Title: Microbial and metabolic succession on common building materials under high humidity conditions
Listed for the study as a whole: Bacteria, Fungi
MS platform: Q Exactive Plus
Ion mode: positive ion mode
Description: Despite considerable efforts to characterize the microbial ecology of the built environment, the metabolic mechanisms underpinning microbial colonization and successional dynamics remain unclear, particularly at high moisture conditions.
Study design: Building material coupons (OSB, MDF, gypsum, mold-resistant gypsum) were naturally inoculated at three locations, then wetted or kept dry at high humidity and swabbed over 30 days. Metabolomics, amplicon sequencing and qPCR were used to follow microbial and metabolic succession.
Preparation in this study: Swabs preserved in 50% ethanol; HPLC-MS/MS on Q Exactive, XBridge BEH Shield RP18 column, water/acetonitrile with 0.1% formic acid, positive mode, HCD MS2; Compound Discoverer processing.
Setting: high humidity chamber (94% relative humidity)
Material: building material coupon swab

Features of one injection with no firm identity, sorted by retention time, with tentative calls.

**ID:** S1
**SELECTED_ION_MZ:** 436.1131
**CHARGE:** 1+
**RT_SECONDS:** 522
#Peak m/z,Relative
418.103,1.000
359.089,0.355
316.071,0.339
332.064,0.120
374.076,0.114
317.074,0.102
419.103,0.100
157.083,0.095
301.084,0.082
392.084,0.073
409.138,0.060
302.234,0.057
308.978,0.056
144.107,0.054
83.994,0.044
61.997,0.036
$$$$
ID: Mass differences fit H2O to 418.103. Formula candidates: C20H20F2N3O4S+ 0.27; C20H17F3N3O5+ 0.21. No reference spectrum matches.

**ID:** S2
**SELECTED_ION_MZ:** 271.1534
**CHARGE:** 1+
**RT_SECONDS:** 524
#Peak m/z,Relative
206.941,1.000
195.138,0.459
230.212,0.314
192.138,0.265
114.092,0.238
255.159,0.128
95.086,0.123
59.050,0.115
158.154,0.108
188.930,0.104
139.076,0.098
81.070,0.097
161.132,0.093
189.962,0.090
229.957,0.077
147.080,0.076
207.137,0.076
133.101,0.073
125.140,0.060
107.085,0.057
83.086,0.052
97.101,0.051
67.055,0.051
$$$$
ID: Fragments with one fitting formula: 161.132 C12H17+, 97.101 C7H13+, 95.086 C7H11+, 83.086 C6H11+, 81.070 C6H9+, 67.055 C5H7+, 59.050 C3H7O+. Formula: undetermined. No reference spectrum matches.

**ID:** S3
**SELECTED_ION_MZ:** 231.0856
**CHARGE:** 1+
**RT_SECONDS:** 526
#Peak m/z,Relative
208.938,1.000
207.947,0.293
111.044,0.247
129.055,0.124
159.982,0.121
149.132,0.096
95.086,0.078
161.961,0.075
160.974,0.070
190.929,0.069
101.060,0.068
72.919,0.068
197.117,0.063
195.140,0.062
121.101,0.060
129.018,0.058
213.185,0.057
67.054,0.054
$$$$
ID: Ion formula probably C10H15O6+. Much of the strong signal is not assigned to this ion.

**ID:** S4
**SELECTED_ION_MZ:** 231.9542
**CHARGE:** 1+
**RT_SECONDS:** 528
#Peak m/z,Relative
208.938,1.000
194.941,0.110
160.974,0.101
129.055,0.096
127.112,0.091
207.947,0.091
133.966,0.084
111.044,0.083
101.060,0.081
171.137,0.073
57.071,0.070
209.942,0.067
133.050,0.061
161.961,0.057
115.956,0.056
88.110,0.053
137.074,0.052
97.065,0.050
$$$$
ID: Reads as inorganic or metal-containing ion. This scan alone may not settle the call.

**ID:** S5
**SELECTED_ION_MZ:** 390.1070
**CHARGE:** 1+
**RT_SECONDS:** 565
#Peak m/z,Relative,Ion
316.071,1.000,C18H10N3O3+ loss of C3H6O2
149.023,0.265,C8H5O3+
317.074,0.131,
114.091,0.114,
188.034,0.074,C10H6NO3+
75.027,0.073,
304.230,0.025,
117.073,0.024,
157.049,0.022,
364.271,0.013,
57.071,0.013,
152.012,0.013,
250.222,0.012,
204.068,0.011,
148.815,0.011,
103.016,0.010,
$$$$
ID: Ion formula probably C21H16N3O5+. This ion alone may not settle the call.

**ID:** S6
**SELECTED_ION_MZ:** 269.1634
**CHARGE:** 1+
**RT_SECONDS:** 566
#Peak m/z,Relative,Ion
148.076,1.000,C9H10NO+
269.164,0.934,C17H21N2O+ precursor
254.141,0.117,
98.985,0.084,
238.186,0.062,
211.043,0.059,
$$$$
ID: Tentatively Michler`s ketone, CN(C)c1ccc(C(=O)c2ccc(N(C)C)cc2)cc1 (C17H20N2O, [M+H]+).
Ranked candidates for C17H20N2O [M+H]+: Michler`s ketone, CN(C)c1ccc(C(=O)c2ccc(N(C)C)cc2)cc1 (68%) | 1,3-diethyldiphenylurea, CCN(C(=O)N(CC)c1ccccc1)c1ccccc1 (6%) | none of these (26%)

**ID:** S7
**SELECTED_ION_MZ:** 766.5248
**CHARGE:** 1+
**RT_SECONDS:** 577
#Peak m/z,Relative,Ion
89.060,1.000,C4H9O2+
133.085,0.543,C6H13O3+
247.205,0.424,C17H27O+
291.231,0.376,C19H31O2+
87.044,0.262,C4H7O2+
121.065,0.223,C8H9O+
71.086,0.119,C5H11+
316.070,0.111,
147.080,0.098,C10H11O+
57.071,0.096,C4H9+
85.102,0.089,C6H13+
165.091,0.076,C10H13O2+
578.277,0.064,
257.925,0.064,
463.542,0.063,
113.936,0.061,
177.112,0.058,C8H17O4+
445.479,0.057,C32H61+
237.984,0.056,C5H4NO10+
149.096,0.056,C10H13O+
79.889,0.050,
72.918,0.045,
$$$$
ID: [M+NH4]+ of C39H72O13; a weak lead is CCCCCCCCCc1ccc(OCCOCCOCCOCCOCCOCCOCCOCCOCCOCCOCCOCCO)cc1 or something close to it.
Ranked candidates for C39H72O13 [M+NH4]+: CCCCCCCCCc1ccc(OCCOCCOCCOCCOCCOCCOCCOCCOCCOCCOCCOCCO)cc1 (34%) | CCCCCCC(C)(C)c1ccc(OCCOCCOCCOCCOCCOCCOCCOCCOCCOCCOCCOCCO)cc1 (10%) | CCC(C)CCC(CC)c1ccc(OCCOCCOCCOCCOCCOCCOCCOCCOCCOCCOCCOCCO)cc1 (6%) | CCCCC(CCCC)c1ccc(OCCOCCOCCOCCOCCOCCOCCOCCOCCOCCOCCOCCO)cc1 (3%) | none of these (47%)

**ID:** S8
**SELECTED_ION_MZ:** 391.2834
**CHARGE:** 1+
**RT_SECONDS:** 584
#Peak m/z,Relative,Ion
149.023,1.000,C8H5O3+
265.252,0.361,C18H33O+
339.288,0.341,
247.241,0.261,C18H31+
75.027,0.258,
304.229,0.151,
95.086,0.144,C7H11+
135.116,0.136,C10H15+
121.101,0.136,C9H13+
114.092,0.124,
117.073,0.110,
93.037,0.105,
81.070,0.103,C6H9+
109.101,0.100,C8H13+
69.070,0.095,C5H9+
97.101,0.093,C7H13+
149.132,0.093,C11H17+
83.086,0.087,C6H11+
57.070,0.087,C4H9+
286.220,0.075,
67.055,0.044,C5H7+
150.027,0.034,
123.116,0.031,
163.148,0.030,
107.086,0.029,
111.080,0.027,
111.117,0.025,
71.086,0.024,
$$$$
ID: C24H39O4+; most likely C24H38O4 as [M+H]+. No structure assigned.
